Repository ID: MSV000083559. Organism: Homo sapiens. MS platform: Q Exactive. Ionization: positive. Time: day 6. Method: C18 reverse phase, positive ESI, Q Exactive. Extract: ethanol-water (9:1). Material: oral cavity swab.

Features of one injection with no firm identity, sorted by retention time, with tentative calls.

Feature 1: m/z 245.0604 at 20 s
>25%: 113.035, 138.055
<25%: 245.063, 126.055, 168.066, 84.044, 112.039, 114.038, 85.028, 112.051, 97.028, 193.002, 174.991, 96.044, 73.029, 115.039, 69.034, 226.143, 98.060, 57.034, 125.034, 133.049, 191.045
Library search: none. No confident formula. Small ions: 113.035 C4H5N2O2+, 112.039 C5H6NO2+, 84.044 C4H6NO+.

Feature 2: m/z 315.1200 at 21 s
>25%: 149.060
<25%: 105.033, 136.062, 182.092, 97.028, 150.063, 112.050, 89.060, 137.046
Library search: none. No confident formula.

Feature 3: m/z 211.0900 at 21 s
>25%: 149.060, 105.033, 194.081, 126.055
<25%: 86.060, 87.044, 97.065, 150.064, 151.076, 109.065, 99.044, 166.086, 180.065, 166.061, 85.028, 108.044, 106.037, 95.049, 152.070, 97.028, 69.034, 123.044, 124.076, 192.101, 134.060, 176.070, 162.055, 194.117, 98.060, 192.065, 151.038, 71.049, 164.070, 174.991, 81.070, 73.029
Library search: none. No confident formula. Small ions: 86.060 C4H8NO+.

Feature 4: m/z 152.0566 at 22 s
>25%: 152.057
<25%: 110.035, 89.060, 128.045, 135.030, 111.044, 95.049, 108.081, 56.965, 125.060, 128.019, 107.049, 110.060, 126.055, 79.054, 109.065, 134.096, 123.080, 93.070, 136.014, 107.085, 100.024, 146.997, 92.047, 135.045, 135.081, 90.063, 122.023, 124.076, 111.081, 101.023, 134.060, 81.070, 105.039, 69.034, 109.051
Composition C5H6N5O+; not identified further.

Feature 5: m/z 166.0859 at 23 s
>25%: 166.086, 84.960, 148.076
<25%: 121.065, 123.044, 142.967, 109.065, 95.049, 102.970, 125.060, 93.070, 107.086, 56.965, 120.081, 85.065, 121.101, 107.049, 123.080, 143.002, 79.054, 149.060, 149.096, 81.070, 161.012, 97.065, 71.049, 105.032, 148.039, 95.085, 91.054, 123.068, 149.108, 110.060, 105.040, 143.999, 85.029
Composition C9H12NO2+; not identified further.
Annotated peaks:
- 71.049 C4H7O+ (C5H5NO lost)
- 79.054 C6H7+ (C3H5NO2 lost)
- 81.070 C6H9+ (C3H3NO2 lost)
- 85.029 C4H5O2+ (C5H7N lost)
- 85.065 C5H9O+ (C4H3NO lost)
- 91.054 C7H7+ (C2H5NO2 lost)
- 93.070 C7H9+ (C2H3NO2 lost)
- 95.049 C6H7O+ (C3H5NO lost)
- 95.085 C7H11+ (C2HNO2 lost)
- 97.065 C6H9O+ (C3H3NO lost)
- 107.049 C7H7O+ (C2H5NO lost)
- 107.086 C8H11+ (CHNO2 lost)
- 109.065 C7H9O+ (C2H3NO lost)
- 110.060 C6H8NO+ (C3H4O lost)
- 120.081 C8H10N+ (CH2O2 lost)
- 121.065 C8H9O+ (CH3NO lost)
- 123.044 C7H7O2+ (C2H5N lost)
- 125.060 C7H9O2+ (C2H3N lost)
- 148.076 C9H10NO+ (H2O lost)
- 149.060 C9H9O2+ (NH3 lost)
- 166.086 precursor

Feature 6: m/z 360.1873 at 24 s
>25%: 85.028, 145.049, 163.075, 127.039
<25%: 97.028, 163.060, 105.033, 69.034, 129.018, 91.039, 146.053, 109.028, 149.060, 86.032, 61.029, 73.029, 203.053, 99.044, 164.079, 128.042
Tentative composition C13H30NO10+. A better scan would help confirm this.
Annotated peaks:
- 61.029 C2H5O2+
- 69.034 C4H5O+
- 73.029 C3H5O2+
- 85.028 C4H5O2+
- 91.039 C3H7O3+
- 97.028 C5H5O2+
- 105.033 C7H5O+
- 109.028 C6H5O2+
- 127.039 C6H7O3+
- 129.018 C5H5O4+
- 145.049 C6H9O4+
- 149.060 C9H9O2+
- 163.060 C6H11O5+ (C7H19NO5 lost)
- 163.075 C10H11O2+ (C3H19NO8 lost)

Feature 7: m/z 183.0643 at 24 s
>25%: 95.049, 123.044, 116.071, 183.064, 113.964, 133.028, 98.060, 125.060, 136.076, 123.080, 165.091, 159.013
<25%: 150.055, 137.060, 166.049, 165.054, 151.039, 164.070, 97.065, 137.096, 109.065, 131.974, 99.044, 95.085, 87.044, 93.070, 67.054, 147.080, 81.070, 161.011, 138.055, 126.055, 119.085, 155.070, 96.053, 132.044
Composition C9H11O4+; not identified further. A better scan would help confirm this.
Annotated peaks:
- 67.054 C5H7+ (C4H4O4 lost)
- 81.070 C6H9+ (C3H2O4 lost)
- 87.044 C4H7O2+ (C5H4O2 lost)
- 93.070 C7H9+ (C2H2O4 lost)
- 95.049 C6H7O+ (C3H4O3 lost)
- 95.085 C7H11+ (C2O4 lost)
- 97.065 C6H9O+ (C3H2O3 lost)
- 99.044 C5H7O2+ (C4H4O2 lost)
- 109.065 C7H9O+ (C2H2O3 lost)
- 123.044 C7H7O2+ (C2H4O2 lost)
- 125.060 C7H9O2+ (C2H2O2 lost)
- 133.028 C8H5O2+ (CH6O2 lost)
- 137.060 C8H9O2+ (CH2O2 lost)
- 151.039 C8H7O3+ (CH4O lost)
- 155.070 C8H11O3+ (CO lost)
- 165.054 C9H9O3+ (H2O lost)
- 183.064 precursor
Chance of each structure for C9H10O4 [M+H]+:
- Syringaldehyde, COc1cc(C=O)cc(OC)c1O, p=23%
- not listed, p=77%

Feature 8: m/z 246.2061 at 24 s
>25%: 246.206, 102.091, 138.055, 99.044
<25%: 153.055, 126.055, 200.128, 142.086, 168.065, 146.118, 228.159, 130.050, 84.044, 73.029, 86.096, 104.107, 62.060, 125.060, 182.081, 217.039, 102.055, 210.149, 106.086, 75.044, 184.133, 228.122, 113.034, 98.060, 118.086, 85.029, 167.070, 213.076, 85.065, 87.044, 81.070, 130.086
Tentative composition C13H28NO3+.
Annotated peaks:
- 62.060 C2H8NO+ (C11H20O2 lost)
- 73.029 C3H5O2+ (C10H23NO lost)
- 75.044 C3H7O2+ (C10H21NO lost)
- 81.070 C6H9+ (C7H19NO3 lost)
- 84.044 C4H6NO+ (C9H22O2 lost)
- 85.029 C4H5O2+ (C9H23NO lost)
- 85.065 C5H9O+ (C8H19NO2 lost)
- 86.096 C5H12N+ (C8H16O3 lost)
- 87.044 C4H7O2+ (C9H21NO lost)
- 98.060 C5H8NO+ (C8H20O2 lost)
- 99.044 C5H7O2+ (C8H21NO lost)
- 102.055 C4H8NO2+ (C9H20O lost)
- 102.091 C5H12NO+ (C8H16O2 lost)
- 104.107 C5H14NO+ (C8H14O2 lost)
- 106.086 C4H12NO2+ (C9H16O lost)
- 118.086 C5H12NO2+ (C8H16O lost)
- 125.060 C7H9O2+ (C6H19NO lost)
- 130.086 C6H12NO2+ (C7H16O lost)
- 146.118 C7H16NO2+ (C6H12O lost)
- 184.133 C10H18NO2+ (C3H10O lost)
- 246.206 precursor

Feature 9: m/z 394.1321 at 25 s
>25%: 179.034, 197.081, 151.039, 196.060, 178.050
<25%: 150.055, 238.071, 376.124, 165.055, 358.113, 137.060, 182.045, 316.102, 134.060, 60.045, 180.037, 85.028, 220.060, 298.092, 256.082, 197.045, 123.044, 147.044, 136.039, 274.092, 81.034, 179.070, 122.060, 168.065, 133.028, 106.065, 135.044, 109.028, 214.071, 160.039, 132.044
Tentatively CC(=O)NC1C(O)CC(O)(C(=O)O)OC1C(OC(C)=O)C(O)COC(C)=O or a related isomer (C15H23NO11, [M+H]+).
Annotated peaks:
- 60.045 C2H6NO+
- 81.034 C5H5O+
- 85.028 C4H5O2+
- 106.065 C7H8N+
- 109.028 C6H5O2+
- 122.060 C7H8NO+
- 123.044 C7H7O2+
- 132.044 C8H6NO+
- 133.028 C8H5O2+
- 134.060 C8H8NO+
- 135.044 C8H7O2+
- 136.039 C7H6NO2+
- 137.060 C8H9O2+
- 147.044 C9H7O2+
- 150.055 C8H8NO2+
- 151.039 C8H7O3+
- 160.039 C9H6NO2+
- 165.055 C9H9O3+
- 168.065 C8H10NO3+
- 178.050 C9H8NO3+
- 179.034 C9H7O4+
- 179.070 C10H11O3+
- 182.045 C8H8NO4+
- 196.060 C9H10NO4+ (C6H14O7 lost)
- 197.045 C9H9O5+ (C6H15NO6 lost)
- 197.081 C10H13O4+ (C5H11NO7 lost)
- 214.071 C9H12NO5+ (C6H12O6 lost)
- 256.082 C11H14NO6+ (C4H10O5 lost)
- 274.092 C11H16NO7+ (C4H8O4 lost)
- 298.092 C13H16NO7+ (C2H8O4 lost)
- 316.102 C13H18NO8+ (C2H6O3 lost)
- 358.113 C15H20NO9+ (2 H2O lost)
- 376.124 C15H22NO10+ (H2O lost)
Chance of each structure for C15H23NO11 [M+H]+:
- CC(=O)NC1C(O)CC(O)(C(=O)O)OC1C(OC(C)=O)C(O)COC(C)=O, p=37%
- CC(=O)NC1C(O)CC(O)(C(=O)O)OC1C(O)C(COC(C)=O)OC(C)=O, p=14%
- CC(=O)NC(C(O)CC(=O)C(=O)O)C(O)C(OC(C)=O)C(O)COC(C)=O, p=6%
- CC(=O)NC(C(O)CC(=O)C(=O)O)C(O)C(O)C(COC(C)=O)OC(C)=O, p=4%
- not listed, p=39%

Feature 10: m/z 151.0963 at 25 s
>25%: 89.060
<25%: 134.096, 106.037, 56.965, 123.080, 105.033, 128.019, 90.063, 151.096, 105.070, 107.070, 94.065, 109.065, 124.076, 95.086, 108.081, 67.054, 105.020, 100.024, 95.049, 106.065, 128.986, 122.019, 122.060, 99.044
Ion C6H15O4+, likely [M+H]+ of C6H14O4; structure open. A better scan would help confirm this.
Annotated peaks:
- 89.060 C4H9O2+ (C2H6O2 lost)
- 151.096 precursor
Chance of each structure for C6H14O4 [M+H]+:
- Triethylene glycol, OCCOCCOCCO, p=42%
- not listed, p=58%

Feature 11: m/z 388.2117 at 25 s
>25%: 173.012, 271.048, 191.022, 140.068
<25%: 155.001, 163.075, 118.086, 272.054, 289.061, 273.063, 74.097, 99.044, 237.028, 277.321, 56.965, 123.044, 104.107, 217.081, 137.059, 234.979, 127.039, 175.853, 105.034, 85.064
Tentative composition C22H30NO5+. A better scan would help confirm this.

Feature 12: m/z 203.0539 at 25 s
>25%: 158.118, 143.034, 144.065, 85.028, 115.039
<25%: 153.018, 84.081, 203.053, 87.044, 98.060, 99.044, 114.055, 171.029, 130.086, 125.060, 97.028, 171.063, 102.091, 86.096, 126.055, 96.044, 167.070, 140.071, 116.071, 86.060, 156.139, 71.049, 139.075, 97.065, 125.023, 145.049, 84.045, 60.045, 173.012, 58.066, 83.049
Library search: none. No confident formula. Losses from the precursor: C2H4O2 to 143.034. Small ions: 115.039 C5H7O3+, 87.044 C4H7O2+, 85.028 C4H5O2+, 84.045 C4H6NO+, 71.049 C4H7O+, 60.045 C2H6NO+.

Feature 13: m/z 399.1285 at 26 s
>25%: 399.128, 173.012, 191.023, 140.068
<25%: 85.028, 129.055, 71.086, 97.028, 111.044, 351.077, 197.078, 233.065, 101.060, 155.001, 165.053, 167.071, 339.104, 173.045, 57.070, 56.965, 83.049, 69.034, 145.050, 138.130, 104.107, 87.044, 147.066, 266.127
Tentative composition C16H24NaO10+. A better scan would help confirm this. Some main peaks are unassigned, so the spectrum may be mixed.

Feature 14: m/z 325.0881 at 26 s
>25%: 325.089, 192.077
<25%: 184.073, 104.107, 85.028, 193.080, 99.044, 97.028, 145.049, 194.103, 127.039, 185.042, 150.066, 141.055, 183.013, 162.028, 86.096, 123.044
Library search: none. No confident formula. Small ions: 127.039 C6H7O3+, 104.107 C5H14NO+, 85.028 C4H5O2+. Possible markers: 104.107 (choline).

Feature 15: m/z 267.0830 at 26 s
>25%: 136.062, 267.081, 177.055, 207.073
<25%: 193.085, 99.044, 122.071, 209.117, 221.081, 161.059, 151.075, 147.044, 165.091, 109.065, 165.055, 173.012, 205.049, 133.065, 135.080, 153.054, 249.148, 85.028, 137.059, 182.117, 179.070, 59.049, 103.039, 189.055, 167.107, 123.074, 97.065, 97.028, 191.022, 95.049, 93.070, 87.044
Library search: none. No confident formula. Small ions: 103.039 C4H7O3+, 85.028 C4H5O2+, 59.049 C3H7O+.

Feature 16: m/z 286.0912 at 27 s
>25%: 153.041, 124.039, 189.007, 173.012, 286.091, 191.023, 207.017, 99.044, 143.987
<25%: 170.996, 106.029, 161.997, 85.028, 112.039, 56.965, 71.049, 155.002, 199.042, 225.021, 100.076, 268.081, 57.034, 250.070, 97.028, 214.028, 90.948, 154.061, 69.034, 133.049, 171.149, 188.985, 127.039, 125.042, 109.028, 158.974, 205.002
Composition C12H16NO7+; not identified further. A better scan would help confirm this.
